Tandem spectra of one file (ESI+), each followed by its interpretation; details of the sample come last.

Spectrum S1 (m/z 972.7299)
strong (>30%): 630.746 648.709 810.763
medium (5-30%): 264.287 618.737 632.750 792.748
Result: Composition C54H102NO13+; not identified further. A better scan would help confirm this. Eluted at 61.6 min.

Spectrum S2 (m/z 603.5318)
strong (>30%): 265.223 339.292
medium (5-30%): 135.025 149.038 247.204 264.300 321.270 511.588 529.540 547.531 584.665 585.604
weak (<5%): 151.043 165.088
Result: Ion formula probably C39H71O4+. Eluted at 61.6 min.

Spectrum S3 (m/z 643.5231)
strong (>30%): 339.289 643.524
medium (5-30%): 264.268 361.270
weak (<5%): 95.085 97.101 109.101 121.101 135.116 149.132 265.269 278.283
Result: Fragment formulas: 361.270 C21H38NaO3+, 339.289 C21H39O3+, 135.116 C10H15+. Ion formula probably C39H72NaO5+. Eluted at 61.7 min.

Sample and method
Sample origin: Homo sapiens
MS platform: LTQ Orbitrap Velos
Study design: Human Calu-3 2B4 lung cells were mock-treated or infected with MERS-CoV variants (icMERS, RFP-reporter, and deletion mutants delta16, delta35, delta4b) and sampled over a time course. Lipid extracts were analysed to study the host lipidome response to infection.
Run details: method: lipidomics, positive mode; time: 3 hours; treatment: MERS-CoV delta35 mutant infection; material: Calu-3 2B4 cells
Study: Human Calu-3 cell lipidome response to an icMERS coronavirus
